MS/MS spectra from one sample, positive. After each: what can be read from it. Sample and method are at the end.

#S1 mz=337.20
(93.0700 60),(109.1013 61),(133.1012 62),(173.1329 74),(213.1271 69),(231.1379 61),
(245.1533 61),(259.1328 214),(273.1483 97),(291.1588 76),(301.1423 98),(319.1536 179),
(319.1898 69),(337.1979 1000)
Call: By mass alone: 173.1329 C13H17+, 133.1012 C10H13+, 109.1013 C8H13+. Formula: undetermined. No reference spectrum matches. Retention 421 s.

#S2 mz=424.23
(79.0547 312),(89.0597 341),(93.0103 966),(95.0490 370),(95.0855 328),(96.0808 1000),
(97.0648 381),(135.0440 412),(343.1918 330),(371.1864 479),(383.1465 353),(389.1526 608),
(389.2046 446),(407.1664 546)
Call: By mass alone: 97.0648 C6H9O+, 96.0808 C6H10N+, 95.0490 C6H7O+. Formula: undetermined. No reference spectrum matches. Retention 424 s.

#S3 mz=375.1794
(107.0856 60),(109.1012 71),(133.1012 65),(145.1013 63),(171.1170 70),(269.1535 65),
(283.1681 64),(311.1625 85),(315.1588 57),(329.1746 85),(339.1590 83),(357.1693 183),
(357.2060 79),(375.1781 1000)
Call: By mass alone: 171.1170 C13H15+, 133.1012 C10H13+, 109.1012 C8H13+. Formula: undetermined. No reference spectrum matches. Retention 426 s.

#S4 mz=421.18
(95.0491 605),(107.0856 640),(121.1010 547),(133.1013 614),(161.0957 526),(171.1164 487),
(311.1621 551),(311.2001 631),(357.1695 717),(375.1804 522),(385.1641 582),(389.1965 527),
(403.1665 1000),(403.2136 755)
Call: By mass alone: 133.1013 C10H13+, 107.0856 C8H11+, 95.0491 C6H7O+. Formula: undetermined. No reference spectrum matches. Retention 427 s.

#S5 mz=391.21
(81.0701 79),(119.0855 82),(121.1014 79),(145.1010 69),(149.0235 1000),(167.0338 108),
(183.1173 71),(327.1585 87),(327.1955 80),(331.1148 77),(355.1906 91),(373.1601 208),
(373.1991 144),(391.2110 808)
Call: By mass alone: 121.1014 C9H13+, 119.0855 C9H11+, 81.0701 C6H9+. Formula: undetermined. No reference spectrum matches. Retention 428 s.

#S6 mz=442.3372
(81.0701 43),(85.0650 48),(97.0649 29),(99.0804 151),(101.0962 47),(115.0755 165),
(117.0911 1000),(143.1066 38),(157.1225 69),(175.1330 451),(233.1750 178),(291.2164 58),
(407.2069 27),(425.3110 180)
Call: By mass alone: 117.0911 C6H13O2+, 115.0755 C6H11O2+, 99.0804 C6H11O+. Formula: undetermined. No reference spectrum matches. Retention 429 s.

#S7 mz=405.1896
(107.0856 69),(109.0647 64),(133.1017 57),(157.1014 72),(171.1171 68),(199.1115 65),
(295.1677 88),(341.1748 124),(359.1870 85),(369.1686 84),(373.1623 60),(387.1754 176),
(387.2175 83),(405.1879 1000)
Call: By mass alone: 171.1171 C13H15+, 157.1014 C12H13+, 107.0856 C8H11+. Formula: undetermined. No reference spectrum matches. Retention 429 s.

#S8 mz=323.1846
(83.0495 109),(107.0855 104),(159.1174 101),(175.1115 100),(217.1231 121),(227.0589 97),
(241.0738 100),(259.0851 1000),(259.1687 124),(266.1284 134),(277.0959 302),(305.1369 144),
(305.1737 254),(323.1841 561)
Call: By mass alone: 159.1174 C12H15+, 107.0855 C8H11+, 83.0495 C5H7O+. Formula: undetermined. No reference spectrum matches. Retention 430 s.

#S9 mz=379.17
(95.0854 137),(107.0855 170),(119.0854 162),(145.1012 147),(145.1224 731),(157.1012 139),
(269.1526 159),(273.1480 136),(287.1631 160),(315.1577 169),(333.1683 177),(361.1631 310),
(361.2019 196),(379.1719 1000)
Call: By mass alone: 145.1224 C8H17O2+, 119.0854 C9H11+, 107.0855 C8H11+. Formula: undetermined. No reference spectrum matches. Retention 432 s.

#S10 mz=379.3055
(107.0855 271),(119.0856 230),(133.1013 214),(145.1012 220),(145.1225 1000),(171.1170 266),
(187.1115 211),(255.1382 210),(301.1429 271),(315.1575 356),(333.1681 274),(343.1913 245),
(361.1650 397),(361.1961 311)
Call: By mass alone: 171.1170 C13H15+, 145.1225 C8H17O2+, 107.0855 C8H11+. Formula: undetermined. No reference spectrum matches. Retention 432 s.

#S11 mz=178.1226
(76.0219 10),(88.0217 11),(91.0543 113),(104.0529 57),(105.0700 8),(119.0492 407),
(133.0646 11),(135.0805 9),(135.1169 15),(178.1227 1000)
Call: By mass alone: 91.0543 C7H7+. Formula: undetermined. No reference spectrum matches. Retention 434 s.

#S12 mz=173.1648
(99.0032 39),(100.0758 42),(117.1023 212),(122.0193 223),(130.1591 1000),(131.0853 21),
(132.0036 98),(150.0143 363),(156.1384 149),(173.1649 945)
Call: By mass alone: 156.1384 C9H18NO+, 130.1591 C8H20N+, 117.1023 C5H13N2O+. Formula: undetermined. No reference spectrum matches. Retention 435 s.

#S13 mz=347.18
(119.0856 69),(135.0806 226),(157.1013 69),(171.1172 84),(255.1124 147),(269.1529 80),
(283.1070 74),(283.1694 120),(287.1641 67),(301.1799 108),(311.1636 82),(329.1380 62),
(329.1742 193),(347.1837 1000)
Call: By mass alone: 171.1172 C13H15+, 135.0806 C9H11O+, 119.0856 C9H11+. Formula: undetermined. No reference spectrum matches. Retention 436 s.

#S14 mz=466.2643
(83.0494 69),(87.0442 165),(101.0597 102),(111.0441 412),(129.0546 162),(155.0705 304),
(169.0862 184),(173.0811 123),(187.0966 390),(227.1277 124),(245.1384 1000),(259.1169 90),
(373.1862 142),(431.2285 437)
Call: By mass alone: 169.0862 C9H13O3+, 155.0705 C8H11O3+, 111.0441 C6H7O2+. Formula: undetermined. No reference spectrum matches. Retention 438 s.

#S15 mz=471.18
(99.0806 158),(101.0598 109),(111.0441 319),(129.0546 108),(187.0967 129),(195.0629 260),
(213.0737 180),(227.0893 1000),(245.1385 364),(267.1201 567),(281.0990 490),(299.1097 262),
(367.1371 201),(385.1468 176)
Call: By mass alone: 111.0441 C6H7O2+, 101.0598 C5H9O2+, 99.0806 C6H11O+. Formula: undetermined. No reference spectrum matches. Retention 438 s.

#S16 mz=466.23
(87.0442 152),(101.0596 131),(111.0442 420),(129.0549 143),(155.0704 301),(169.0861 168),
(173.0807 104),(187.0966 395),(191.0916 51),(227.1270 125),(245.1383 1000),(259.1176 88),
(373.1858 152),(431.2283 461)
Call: By mass alone: 155.0704 C8H11O3+, 111.0442 C6H7O2+, 87.0442 C4H7O2+. Formula: undetermined. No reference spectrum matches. Retention 438 s.

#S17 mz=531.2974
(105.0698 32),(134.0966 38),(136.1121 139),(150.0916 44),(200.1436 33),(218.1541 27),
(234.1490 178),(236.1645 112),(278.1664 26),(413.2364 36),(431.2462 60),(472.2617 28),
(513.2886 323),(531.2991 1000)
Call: By mass alone: 150.0916 C9H12NO+, 136.1121 C9H14N+, 134.0966 C9H12N+. Formula: undetermined. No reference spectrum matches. Retention 441 s.

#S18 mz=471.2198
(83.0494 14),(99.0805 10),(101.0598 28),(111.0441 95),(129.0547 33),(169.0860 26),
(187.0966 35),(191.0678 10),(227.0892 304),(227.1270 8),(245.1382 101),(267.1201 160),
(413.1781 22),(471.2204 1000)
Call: By mass alone: 129.0547 C6H9O3+, 111.0441 C6H7O2+, 101.0598 C5H9O2+. Formula: undetermined. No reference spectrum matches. Retention 442 s.

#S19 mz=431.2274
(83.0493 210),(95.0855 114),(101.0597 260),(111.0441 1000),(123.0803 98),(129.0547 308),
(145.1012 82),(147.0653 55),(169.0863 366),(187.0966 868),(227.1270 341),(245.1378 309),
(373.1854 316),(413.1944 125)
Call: By mass alone: 169.0863 C9H13O3+, 129.0547 C6H9O3+, 111.0441 C6H7O2+. Formula: undetermined. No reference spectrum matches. Retention 443 s.

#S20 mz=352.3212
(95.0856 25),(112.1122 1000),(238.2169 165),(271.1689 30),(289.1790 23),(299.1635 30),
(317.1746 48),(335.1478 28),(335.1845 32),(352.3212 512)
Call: By mass alone: 112.1122 C7H14N+. Formula: undetermined. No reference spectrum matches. Retention 445 s.

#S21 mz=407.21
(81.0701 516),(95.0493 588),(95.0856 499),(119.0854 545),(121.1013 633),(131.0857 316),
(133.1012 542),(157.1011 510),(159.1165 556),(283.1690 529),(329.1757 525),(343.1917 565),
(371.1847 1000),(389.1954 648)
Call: By mass alone: 159.1165 C12H15+, 121.1013 C9H13+, 95.0493 C6H7O+. Formula: undetermined. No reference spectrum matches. Retention 446 s.

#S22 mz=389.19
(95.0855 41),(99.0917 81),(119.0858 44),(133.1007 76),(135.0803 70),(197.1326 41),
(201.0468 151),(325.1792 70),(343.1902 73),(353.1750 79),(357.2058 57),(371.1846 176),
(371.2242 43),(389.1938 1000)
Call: By mass alone: 135.0803 C9H11O+, 133.1007 C10H13+, 99.0917 C5H11N2+. Formula: undetermined. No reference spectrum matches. Retention 448 s.

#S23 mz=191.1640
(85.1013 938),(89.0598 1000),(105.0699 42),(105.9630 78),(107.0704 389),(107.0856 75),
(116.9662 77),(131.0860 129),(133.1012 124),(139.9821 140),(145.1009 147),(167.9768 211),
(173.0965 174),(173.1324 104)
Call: By mass alone: 107.0704 C4H11O3+, 89.0598 C4H9O2+, 85.1013 C6H13+. Formula: undetermined. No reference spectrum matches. Retention 450 s.

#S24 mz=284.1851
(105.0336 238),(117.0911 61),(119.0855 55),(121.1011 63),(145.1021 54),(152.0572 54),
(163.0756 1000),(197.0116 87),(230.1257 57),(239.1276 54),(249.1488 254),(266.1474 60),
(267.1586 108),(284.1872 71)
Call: By mass alone: 121.1011 C9H13+, 119.0855 C9H11+, 117.0911 C6H13O2+. Formula: undetermined. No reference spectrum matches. Retention 455 s.

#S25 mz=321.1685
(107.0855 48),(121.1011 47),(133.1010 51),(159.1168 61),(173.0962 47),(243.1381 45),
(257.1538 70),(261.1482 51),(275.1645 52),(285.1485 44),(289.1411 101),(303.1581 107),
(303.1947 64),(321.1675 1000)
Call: By mass alone: 159.1168 C12H15+, 133.1010 C10H13+, 107.0855 C8H11+. Formula: undetermined. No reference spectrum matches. Retention 458 s.

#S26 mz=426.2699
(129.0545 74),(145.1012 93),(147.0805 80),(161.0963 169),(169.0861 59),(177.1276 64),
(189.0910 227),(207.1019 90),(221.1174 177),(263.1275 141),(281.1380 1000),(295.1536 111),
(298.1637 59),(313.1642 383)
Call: By mass alone: 145.1012 C11H13+, 129.0545 C6H9O3+. Formula: undetermined. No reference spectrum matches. Retention 459 s.

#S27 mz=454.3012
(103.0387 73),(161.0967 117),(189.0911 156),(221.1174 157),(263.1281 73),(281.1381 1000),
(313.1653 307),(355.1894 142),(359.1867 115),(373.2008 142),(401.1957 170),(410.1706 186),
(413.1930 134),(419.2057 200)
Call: By mass alone: 103.0387 C4H7O3+. Formula: undetermined. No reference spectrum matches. Retention 460 s.

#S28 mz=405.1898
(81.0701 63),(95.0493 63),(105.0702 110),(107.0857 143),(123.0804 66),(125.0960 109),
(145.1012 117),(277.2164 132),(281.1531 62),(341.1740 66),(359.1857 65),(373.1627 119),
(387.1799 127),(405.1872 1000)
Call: By mass alone: 145.1012 C11H13+, 107.0857 C8H11+, 105.0702 C8H9+. Formula: undetermined. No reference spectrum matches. Retention 461 s.

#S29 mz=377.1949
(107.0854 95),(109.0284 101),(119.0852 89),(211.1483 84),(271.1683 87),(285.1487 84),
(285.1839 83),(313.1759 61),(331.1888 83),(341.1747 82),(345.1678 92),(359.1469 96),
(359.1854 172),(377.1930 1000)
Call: By mass alone: 119.0852 C9H11+, 109.0284 C6H5O2+, 107.0854 C8H11+. Formula: undetermined. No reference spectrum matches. Retention 461 s.

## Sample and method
Source given for the study: environmental samples
MS platform: Q Exactive
Preparation in this study: Seawater dissolved organic matter extracted by solid phase extraction on PPL cartridges; analysed by LC-MS/MS on a Q Exactive.
Setting: coral reef
Material: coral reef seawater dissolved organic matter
Extract: PPL solid phase extraction
Title: Coral Reef DOM - HRAMP
Repository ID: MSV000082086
